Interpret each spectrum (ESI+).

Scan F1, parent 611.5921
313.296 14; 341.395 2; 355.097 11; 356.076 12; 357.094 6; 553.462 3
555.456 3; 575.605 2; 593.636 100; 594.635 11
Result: Ion formula probably C39H79O4+. This scan alone may not settle the call. Much of the strong signal is not assigned to this ion. RT 66.9 min.

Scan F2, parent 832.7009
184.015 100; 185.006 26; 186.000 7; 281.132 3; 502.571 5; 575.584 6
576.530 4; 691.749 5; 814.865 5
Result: Ion formula probably C48H97NO7P+. The selected precursor is its M+2 isotope peak. Estimated probability 0.65. RT 67.0 min.

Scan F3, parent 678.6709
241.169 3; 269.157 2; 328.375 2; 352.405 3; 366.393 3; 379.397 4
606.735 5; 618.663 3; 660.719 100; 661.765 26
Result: Reads as inorganic or metal-containing ion. Estimated probability 0.65. RT 67.1 min.

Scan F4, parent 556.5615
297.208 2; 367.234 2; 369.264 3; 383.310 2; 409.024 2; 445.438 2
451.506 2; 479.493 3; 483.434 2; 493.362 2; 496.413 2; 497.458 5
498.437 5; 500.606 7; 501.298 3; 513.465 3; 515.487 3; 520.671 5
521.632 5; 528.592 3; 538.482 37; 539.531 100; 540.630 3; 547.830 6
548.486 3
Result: Ion formula probably C35H74NO3+. RT 66.8 min.

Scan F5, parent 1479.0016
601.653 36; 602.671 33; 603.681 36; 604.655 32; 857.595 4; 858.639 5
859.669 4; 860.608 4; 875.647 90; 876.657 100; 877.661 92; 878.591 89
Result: Ion formula probably C81H148NaO17P2+. The selected precursor is its M+1 isotope peak. RT 66.8 min.

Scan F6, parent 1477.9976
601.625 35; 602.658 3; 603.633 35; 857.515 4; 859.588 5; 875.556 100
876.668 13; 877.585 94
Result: Ion formula probably C81H148NaO17P2+. This scan alone may not settle the call. Much of the strong signal is not assigned to this ion. RT 67.2 min.

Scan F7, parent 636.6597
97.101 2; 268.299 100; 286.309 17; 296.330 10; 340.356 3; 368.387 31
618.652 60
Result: [M+H]+ of C42H85NO2; a weak lead is N-[(2S,3R)-3-hydroxyoctadecan-2-yl]tetracosanamide, CCCCCCCCCCCCCCCCCCCCCCCC(=O)NC(C)C(O)CCCCCCCCCCCCCCC or something close to it. Estimated probability 0.53. RT 67.0 min.
Chance of each structure for C42H85NO2 [M+H]+: N-[(2S,3R)-3-hydroxyoctadecan-2-yl]tetracosanamide, CCCCCCCCCCCCCCCCCCCCCCCC(=O)NC(C)C(O)CCCCCCCCCCCCCCC (53%) | N-(1-hydroxyoctadecan-2-yl)tetracosanamide, CCCCCCCCCCCCCCCCCCCCCCCC(=O)NC(CO)CCCCCCCCCCCCCCCC (5%) | other (42%)
Peaks: 268.299 = C18H38N+ | 286.309 = C18H40NO+ | 296.330 = C20H42N+ | 368.387 = C24H50NO+ | 618.652 = C42H84NO+ (loss of H2O)

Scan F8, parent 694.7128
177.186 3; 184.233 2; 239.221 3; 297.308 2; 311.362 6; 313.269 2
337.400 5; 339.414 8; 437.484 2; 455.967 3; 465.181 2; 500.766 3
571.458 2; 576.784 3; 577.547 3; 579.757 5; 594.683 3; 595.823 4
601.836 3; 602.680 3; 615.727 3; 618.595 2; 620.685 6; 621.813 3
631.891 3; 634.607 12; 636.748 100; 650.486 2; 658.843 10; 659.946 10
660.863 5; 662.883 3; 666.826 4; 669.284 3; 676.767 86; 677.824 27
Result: Reads as inorganic or metal-containing ion. Estimated probability 0.65. RT 67.1 min.

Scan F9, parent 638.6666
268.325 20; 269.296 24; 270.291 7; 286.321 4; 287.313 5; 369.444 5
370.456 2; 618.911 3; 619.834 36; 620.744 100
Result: Ion formula probably C42H86NO2+. The selected precursor is its M+2 isotope peak. RT 67.1 min.

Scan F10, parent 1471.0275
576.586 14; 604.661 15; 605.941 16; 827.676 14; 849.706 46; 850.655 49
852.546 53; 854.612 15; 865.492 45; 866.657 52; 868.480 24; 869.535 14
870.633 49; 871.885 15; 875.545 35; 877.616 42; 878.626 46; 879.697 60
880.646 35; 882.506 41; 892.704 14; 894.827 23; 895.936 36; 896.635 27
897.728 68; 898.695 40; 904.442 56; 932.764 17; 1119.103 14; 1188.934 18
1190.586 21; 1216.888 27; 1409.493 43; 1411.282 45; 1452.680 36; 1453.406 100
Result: Ion formula probably C81H150NO17P2+. This scan alone may not settle the call. Much of the strong signal is not assigned to this ion. RT 67.2 min.

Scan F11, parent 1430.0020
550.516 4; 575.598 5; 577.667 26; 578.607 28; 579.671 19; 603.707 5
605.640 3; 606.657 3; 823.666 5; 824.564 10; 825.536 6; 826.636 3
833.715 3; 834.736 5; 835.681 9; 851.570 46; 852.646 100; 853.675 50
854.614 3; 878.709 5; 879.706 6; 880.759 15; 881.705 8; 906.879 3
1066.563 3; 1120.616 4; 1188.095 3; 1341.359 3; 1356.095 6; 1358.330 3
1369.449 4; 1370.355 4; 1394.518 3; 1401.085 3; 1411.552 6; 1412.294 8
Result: Ion formula probably C79H147O17P2+. This ion alone may not settle the call. Much of the strong signal is not assigned to this ion. RT 67.2 min.

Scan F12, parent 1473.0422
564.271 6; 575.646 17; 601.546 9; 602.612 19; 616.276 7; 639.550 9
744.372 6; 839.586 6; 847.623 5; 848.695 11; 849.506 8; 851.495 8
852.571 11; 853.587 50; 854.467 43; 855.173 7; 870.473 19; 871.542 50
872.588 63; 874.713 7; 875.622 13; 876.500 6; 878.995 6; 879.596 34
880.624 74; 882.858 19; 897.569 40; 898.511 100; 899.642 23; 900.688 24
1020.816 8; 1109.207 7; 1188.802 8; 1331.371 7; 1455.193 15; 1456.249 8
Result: Ion formula probably C81H152NO17P2+. This scan alone may not settle the call. Much of the strong signal is not assigned to this ion. RT 67.1 min.

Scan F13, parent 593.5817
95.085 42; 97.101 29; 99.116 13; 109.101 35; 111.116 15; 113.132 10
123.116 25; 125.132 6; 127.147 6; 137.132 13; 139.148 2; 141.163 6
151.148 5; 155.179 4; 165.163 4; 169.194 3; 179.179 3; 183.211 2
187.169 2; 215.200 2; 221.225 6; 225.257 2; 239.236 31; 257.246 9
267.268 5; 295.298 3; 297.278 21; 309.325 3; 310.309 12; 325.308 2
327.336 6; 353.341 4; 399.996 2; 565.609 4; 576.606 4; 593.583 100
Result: Ion formula probably C39H77O3+. This scan alone may not settle the call. Estimated probability 0.71. RT 66.9 min.
Peaks: 95.085 = C7H11+ | 97.101 = C7H13+ | 99.116 = C7H15+ | 109.101 = C8H13+ | 111.116 = C8H15+ | 113.132 = C8H17+ | 123.116 = C9H15+ | 125.132 = C9H17+ | 127.147 = C9H19+ | 137.132 = C10H17+ | 139.148 = C10H19+ | 141.163 = C10H21+ | 151.148 = C11H19+ | 155.179 = C11H23+ | 165.163 = C12H21+ | 169.194 = C12H25+ | 179.179 = C13H23+ | 187.169 = C11H23O2+ | 215.200 = C13H27O2+ | 221.225 = C16H29+ | 225.257 = C16H33+ | 239.236 = C16H31O+ | 257.246 = C16H33O2+ | 267.268 = C18H35O+ | 295.298 = C20H39O+ | 297.278 = C19H37O2+ | 325.308 = C21H41O2+ | 353.341 = C23H45O2+ | 593.583 = precursor

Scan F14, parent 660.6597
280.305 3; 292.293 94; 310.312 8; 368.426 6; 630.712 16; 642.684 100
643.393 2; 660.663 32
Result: Composition C44H86NO2+; not identified further. This scan alone may not settle the call. Much of the strong signal is not assigned to this ion. RT 67.0 min.

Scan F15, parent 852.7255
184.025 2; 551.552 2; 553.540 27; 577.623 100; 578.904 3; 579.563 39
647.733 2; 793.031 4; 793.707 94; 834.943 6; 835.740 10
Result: Ion formula probably C51H98NO8+. This scan alone may not settle the call. RT 67.1 min.

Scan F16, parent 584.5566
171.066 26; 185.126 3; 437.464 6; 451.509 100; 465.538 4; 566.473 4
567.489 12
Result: Ion formula probably C36H74NO4+. This scan alone may not settle the call. Estimated probability 0.87. RT 67.0 min.

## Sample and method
Species: Homo sapiens
Acquired on: LTQ Orbitrap Velos
Preparation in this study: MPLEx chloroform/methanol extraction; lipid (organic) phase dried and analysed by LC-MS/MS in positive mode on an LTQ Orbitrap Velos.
Treatment: icMERS-CoV infection
Method: lipidomics, positive mode
Material: Calu-3 2B4 cells
Time: 24 hours
Title: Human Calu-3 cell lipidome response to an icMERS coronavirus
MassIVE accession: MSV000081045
